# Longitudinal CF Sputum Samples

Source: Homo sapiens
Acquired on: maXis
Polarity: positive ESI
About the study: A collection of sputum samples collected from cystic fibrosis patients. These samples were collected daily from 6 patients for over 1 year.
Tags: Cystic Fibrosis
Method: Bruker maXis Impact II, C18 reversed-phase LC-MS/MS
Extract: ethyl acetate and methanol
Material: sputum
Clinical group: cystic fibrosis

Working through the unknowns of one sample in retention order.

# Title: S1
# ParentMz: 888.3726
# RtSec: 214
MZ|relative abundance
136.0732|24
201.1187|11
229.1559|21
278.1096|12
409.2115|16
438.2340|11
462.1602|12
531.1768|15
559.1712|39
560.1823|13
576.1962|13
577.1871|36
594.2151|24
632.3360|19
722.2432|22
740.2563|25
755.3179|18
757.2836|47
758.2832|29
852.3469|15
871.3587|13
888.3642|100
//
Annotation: Best ion formula, uncertain: C39H54N9O15+. A better scan would help confirm this. Estimated probability 0.71.
Peak formulas, by exact mass: 888.3642 = precursor; 871.3587 = C39H53N9O14+•; 852.3469 = C39H50N9O13+ (loss of 2 H2O)

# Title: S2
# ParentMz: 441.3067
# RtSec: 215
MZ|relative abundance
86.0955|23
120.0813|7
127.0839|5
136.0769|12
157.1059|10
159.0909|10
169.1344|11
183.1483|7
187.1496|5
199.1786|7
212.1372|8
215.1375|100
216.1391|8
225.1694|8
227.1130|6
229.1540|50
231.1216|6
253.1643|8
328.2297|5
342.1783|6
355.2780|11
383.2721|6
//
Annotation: Ion C22H41N4O5+, likely [M+H]+ of C22H40N4O5; structure open. A better scan would help confirm this. Estimated probability 0.90.
Peak formulas, by exact mass: 253.1643 = C12H21N4O2+; 229.1540 = C11H21N2O3+; 227.1130 = C9H15N4O3+; 225.1694 = C11H21N4O+; 215.1375 = C10H19N2O3+; 212.1372 = C10H18N3O2+; 199.1786 = C11H23N2O+; 183.1483 = C10H19N2O+; 159.0909 = C10H11N2+; 86.0955 = C5H12N+

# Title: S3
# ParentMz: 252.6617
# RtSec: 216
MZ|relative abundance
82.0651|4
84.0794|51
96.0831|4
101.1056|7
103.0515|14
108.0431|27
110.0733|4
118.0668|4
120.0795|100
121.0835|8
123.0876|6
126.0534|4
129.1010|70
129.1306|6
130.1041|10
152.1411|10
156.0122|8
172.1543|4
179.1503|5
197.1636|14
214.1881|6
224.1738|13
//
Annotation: Formula: undetermined. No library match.

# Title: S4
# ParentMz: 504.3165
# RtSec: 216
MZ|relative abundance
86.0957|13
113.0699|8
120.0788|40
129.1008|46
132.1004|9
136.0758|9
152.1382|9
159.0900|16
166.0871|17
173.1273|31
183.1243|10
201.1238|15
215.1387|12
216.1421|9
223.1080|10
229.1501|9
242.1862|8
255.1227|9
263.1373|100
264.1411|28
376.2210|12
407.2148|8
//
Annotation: Fragments with one fitting formula: 136.0758 C8H10NO+, 113.0699 C5H9N2O+, 86.0957 C5H12N+. Formula: undetermined. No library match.

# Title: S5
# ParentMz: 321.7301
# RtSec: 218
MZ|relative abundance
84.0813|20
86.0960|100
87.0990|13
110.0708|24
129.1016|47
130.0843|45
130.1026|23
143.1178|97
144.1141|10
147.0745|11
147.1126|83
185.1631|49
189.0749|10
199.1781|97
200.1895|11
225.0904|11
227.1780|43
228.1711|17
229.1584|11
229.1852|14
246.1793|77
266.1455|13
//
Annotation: Fragments with one fitting formula: 86.0960 C5H12N+, 84.0813 C5H10N+. Possible markers: 86.0960 (leucine or isoleucine immonium), 84.0813 (lysine or pipecolate immonium). Formula: undetermined. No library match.

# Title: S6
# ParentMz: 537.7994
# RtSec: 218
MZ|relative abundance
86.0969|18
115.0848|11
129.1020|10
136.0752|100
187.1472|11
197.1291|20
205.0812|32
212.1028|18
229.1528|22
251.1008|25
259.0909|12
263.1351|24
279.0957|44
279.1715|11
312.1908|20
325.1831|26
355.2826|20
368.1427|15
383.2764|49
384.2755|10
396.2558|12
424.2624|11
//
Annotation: Fragments with one fitting formula: 129.1020 C6H13N2O+, 115.0848 C5H11N2O+, 86.0969 C5H12N+. Possible markers: 86.0969 (leucine or isoleucine immonium). Formula: undetermined. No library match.

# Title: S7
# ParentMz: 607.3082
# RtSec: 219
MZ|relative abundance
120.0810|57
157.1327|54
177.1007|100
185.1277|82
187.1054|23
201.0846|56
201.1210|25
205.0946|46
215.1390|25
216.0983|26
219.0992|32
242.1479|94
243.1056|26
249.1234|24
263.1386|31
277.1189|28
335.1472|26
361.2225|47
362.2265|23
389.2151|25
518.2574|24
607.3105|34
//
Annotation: Ion C28H43N6O9+, likely [M+H]+ of C28H42N6O9; structure open. Estimated probability 0.76.
Peak formulas, by exact mass: 607.3105 = precursor; 518.2574 = C25H36N5O7+ (loss of C3H7NO2); 335.1472 = C18H23O6+; 263.1386 = C14H19N2O3+; 249.1234 = C13H17N2O3+; 242.1479 = C11H20N3O3+; 219.0992 = C13H15O3+; 215.1390 = C10H19N2O3+; 185.1277 = C9H17N2O2+; 177.1007 = C10H13N2O+; 157.1327 = C8H17N2O+; 120.0810 = C8H10N+
Structure candidates for C28H42N6O9 [M+H]+, most likely first: CC(C)CC(NC(=O)C(C)N)C(=O)NCC(=O)NC(Cc1ccccc1)C(=O)NC(CCC(=O)O)C(=O)NC(C)C(=O)O (in silico): 11%; other: 89%

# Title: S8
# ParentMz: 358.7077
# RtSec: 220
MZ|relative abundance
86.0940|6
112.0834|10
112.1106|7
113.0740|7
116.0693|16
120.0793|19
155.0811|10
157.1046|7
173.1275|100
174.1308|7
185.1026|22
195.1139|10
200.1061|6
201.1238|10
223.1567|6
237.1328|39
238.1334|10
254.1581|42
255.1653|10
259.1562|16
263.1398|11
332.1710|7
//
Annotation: Fragments with one fitting formula: 116.0693 C5H10NO2+, 112.1106 C7H14N+. Formula: undetermined. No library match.

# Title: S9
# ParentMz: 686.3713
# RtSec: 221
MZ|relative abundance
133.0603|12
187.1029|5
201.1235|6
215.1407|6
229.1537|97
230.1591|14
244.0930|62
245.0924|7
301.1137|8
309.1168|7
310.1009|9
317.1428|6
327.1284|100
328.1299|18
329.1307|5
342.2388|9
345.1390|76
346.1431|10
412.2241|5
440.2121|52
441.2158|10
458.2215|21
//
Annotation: Ion C30H52N7O11+, likely [M+H]+ of C30H51N7O11; structure open. Estimated probability 0.79.
Peak formulas, by exact mass: 458.2215 = C19H32N5O8+; 412.2241 = C16H34N3O9+; 229.1537 = C11H21N2O3+; 215.1407 = C15H19O+; 201.1235 = C9H17N2O3+; 133.0603 = C4H9N2O3+

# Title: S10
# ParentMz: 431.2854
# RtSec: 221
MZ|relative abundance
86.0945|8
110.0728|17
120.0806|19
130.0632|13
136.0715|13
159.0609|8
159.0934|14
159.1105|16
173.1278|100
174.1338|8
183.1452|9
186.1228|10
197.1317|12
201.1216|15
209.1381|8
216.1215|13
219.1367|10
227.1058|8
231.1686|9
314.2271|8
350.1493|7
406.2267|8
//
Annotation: Best ion formula, uncertain: C20H39N4O6+. The call may need more than this one scan. Estimated probability 0.53.
Peak formulas, by exact mass: 231.1686 = C11H23N2O3+; 227.1058 = C15H15O2+; 219.1367 = C14H19O2+; 216.1215 = C10H18NO4+; 201.1216 = C9H17N2O3+; 197.1317 = C15H17+; 186.1228 = C8H16N3O2+; 173.1278 = C8H17N2O2+; 136.0715 = C3H10N3O3+; 130.0632 = C9H8N+; 120.0806 = C8H10N+

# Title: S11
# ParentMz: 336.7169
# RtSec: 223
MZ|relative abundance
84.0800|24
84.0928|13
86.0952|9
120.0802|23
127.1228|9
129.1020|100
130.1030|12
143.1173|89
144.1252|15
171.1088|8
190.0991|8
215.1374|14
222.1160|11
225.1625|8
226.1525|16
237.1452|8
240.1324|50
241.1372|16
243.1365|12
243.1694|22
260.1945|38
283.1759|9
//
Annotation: Fragments with one fitting formula: 129.1020 C6H13N2O+, 127.1228 C7H15N2+, 120.0802 C8H10N+, 86.0952 C5H12N+, 84.0800 C5H10N+. Possible markers: 120.0802 (phenylalanine immonium), 84.0800 (lysine or pipecolate immonium). Formula: undetermined. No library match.

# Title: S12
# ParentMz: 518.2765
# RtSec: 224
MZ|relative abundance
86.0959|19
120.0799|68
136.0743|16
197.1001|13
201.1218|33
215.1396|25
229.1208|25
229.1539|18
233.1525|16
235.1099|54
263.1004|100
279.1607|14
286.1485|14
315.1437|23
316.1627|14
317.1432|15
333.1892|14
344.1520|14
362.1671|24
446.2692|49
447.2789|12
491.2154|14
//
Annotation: Ion C22H40N5O9+, likely [M+H]+ of C22H39N5O9; structure open. A better scan would help confirm this. Estimated probability 0.74.
Peak formulas, by exact mass: 447.2789 = C20H39N4O7+ (loss of C2HNO2); 362.1671 = C13H24N5O7+; 333.1892 = C16H29O7+; 317.1432 = C12H21N4O6+; 315.1437 = C15H23O7+; 263.1004 = C13H15N2O4+; 235.1099 = C17H15O+; 233.1525 = C15H21O2+; 229.1539 = C11H21N2O3+; 229.1208 = C15H17O2+; 215.1396 = C13H17N3+•; 201.1218 = C9H17N2O3+; 197.1001 = C7H17O6+; 136.0743 = C8H10NO+; 120.0799 = C8H10N+; 86.0959 = C5H12N+

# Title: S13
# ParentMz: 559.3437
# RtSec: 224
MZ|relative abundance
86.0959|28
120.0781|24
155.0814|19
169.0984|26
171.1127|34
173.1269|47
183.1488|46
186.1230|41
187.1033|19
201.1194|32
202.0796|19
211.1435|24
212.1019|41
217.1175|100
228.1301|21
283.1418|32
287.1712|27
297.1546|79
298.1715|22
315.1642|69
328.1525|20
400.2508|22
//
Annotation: Ion C25H47N6O8+, likely [M+H]+ of C25H46N6O8; structure open. Class: Carboxylic acids and derivatives. A better scan would help confirm this. Estimated probability 0.91.
Peak formulas, by exact mass: 400.2508 = C18H34N5O5+; 315.1642 = C13H23N4O5+; 283.1418 = C17H19N2O2+; 228.1301 = C5H18N5O5+; 212.1019 = C9H14N3O3+; 211.1435 = C11H19N2O2+; 186.1230 = C8H16N3O2+; 183.1488 = C10H19N2O+; 173.1269 = C8H17N2O2+; 171.1127 = C8H15N2O2+; 155.0814 = C7H11N2O2+; 86.0959 = C5H12N+

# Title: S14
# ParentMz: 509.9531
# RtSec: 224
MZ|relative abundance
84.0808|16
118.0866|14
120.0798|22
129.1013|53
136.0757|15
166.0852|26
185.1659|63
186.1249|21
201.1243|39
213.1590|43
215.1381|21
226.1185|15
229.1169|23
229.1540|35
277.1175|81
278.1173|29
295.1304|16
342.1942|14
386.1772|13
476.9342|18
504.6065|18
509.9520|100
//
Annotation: Fragments with one fitting formula: 136.0757 C8H10NO+, 120.0798 C8H10N+, 118.0866 C5H12NO2+, 84.0808 C5H10N+. Possible markers: 136.0757 (tyrosine immonium), 120.0798 (phenylalanine immonium), 84.0808 (lysine or pipecolate immonium). Formula: undetermined. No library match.

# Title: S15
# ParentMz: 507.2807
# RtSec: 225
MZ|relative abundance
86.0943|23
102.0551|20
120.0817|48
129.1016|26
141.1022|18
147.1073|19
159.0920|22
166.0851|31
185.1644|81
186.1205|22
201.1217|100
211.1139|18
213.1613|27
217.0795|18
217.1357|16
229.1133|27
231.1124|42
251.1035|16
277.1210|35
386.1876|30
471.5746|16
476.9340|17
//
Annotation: Best ion formula, uncertain: C25H39N4O7+. Estimated probability 0.57.
Peak formulas, by exact mass: 386.1876 = C17H28N3O7+; 277.1210 = C19H17O2+; 231.1124 = C13H15N2O2+; 229.1133 = C5H17N4O6+; 217.0795 = C8H13N2O5+; 213.1613 = C16H21+; 201.1217 = C9H17N2O3+; 185.1644 = C10H21N2O+; 166.0851 = C9H12NO2+; 141.1022 = C7H13N2O+; 129.1016 = C6H13N2O+; 102.0551 = C4H8NO2+
Structure candidates for C25H38N4O7 [M+H]+, most likely first: CC(C)CC(NC(=O)C(NC(=O)C(N)CCC(=O)O)C(C)C)C(=O)NC(Cc1ccccc1)C(=O)O: 10%; other: 90%

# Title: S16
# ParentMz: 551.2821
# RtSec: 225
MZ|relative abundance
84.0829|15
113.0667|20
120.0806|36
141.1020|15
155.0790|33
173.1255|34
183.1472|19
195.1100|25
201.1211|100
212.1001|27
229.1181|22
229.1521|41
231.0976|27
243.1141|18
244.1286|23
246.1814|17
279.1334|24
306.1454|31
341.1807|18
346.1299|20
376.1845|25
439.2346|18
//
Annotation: Ion C25H39N6O8+, likely [M+H]+ of C25H38N6O8; structure open. A better scan would help confirm this. Estimated probability 0.90.
Peak formulas, by exact mass: 376.1845 = C19H26N3O5+; 341.1807 = C15H25N4O5+; 306.1454 = C17H22O5+•; 244.1286 = C10H18N3O4+; 243.1141 = C19H15+; 229.1521 = C11H21N2O3+; 201.1211 = C9H17N2O3+; 183.1472 = C10H19N2O+; 155.0790 = C5H9N5O+•; 141.1020 = C7H13N2O+; 120.0806 = C8H10N+

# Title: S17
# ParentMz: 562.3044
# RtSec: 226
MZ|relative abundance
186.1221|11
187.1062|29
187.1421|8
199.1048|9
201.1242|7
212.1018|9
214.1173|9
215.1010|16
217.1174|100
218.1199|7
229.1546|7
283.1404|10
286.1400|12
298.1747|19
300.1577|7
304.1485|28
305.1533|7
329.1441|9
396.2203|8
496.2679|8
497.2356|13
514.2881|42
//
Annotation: Best ion formula, uncertain: C24H44N5O10+. A better scan would help confirm this. Estimated probability 0.67.
Peak formulas, by exact mass: 497.2356 = C23H35N3O9+•; 304.1485 = C12H22N3O6+; 300.1577 = C18H22NO3+; 298.1747 = C14H24N3O4+; 229.1546 = C11H21N2O3+; 217.1174 = C9H17N2O4+; 215.1010 = C9H15N2O4+; 214.1173 = C9H16N3O3+; 212.1018 = C9H14N3O3+; 187.1421 = C9H19N2O2+; 187.1062 = C8H15N2O3+; 186.1221 = C8H16N3O2+

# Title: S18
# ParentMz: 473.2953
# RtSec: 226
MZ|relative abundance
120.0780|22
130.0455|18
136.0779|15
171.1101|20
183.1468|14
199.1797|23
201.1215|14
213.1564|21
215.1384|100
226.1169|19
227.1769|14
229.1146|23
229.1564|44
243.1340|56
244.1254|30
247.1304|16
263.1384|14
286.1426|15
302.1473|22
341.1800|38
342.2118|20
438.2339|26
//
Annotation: Best ion formula, uncertain: C22H41N4O7+. Estimated probability 0.59.
Peak formulas, by exact mass: 342.2118 = C17H30N2O5+•; 341.1800 = C15H25N4O5+; 302.1473 = C13H22N2O6+•; 247.1304 = C15H19O3+; 243.1340 = C11H19N2O4+; 229.1564 = C16H21O+; 227.1769 = C17H23+; 226.1169 = C10H16N3O3+; 215.1384 = C10H19N2O3+; 201.1215 = C9H17N2O3+; 199.1797 = C11H23N2O+; 183.1468 = C10H19N2O+

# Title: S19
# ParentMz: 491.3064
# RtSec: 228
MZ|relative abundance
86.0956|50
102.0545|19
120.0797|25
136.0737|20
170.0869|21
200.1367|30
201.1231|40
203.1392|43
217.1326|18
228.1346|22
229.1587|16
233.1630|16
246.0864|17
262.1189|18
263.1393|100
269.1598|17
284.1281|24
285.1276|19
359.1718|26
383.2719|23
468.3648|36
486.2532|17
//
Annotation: Fragments with one fitting formula: 120.0797 C8H10N+, 102.0545 C4H8NO2+, 86.0956 C5H12N+. Possible markers: 120.0797 (phenylalanine immonium), 86.0956 (leucine or isoleucine immonium). Formula: undetermined. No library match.

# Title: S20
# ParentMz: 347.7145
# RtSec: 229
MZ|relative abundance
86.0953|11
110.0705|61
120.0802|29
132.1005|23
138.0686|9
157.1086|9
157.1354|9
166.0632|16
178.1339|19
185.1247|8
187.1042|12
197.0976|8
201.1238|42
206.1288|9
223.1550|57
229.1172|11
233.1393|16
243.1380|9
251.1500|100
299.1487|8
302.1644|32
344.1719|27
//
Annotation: Fragments with one fitting formula: 120.0802 C8H10N+, 86.0953 C5H12N+. Possible markers: 120.0802 (phenylalanine immonium). Formula: undetermined. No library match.

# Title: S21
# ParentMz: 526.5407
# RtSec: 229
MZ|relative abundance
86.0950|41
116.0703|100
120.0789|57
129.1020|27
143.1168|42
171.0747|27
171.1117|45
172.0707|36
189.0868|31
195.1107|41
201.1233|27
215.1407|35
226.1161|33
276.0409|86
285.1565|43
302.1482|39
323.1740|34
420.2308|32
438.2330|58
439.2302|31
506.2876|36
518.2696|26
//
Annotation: Fragments with one fitting formula: 129.1020 C6H13N2O+, 116.0703 C5H10NO2+, 86.0950 C5H12N+. Possible markers: 86.0950 (leucine or isoleucine immonium). Formula: undetermined. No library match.

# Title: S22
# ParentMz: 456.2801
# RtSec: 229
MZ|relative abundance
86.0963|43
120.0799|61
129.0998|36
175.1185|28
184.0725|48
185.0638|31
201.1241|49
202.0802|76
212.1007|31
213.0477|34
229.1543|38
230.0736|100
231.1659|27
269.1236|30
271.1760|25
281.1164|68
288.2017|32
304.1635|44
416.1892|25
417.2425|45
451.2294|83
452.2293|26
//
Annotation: Fragments with one fitting formula: 120.0799 C8H10N+, 86.0963 C5H12N+. Possible markers: 120.0799 (phenylalanine immonium). Formula: undetermined. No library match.
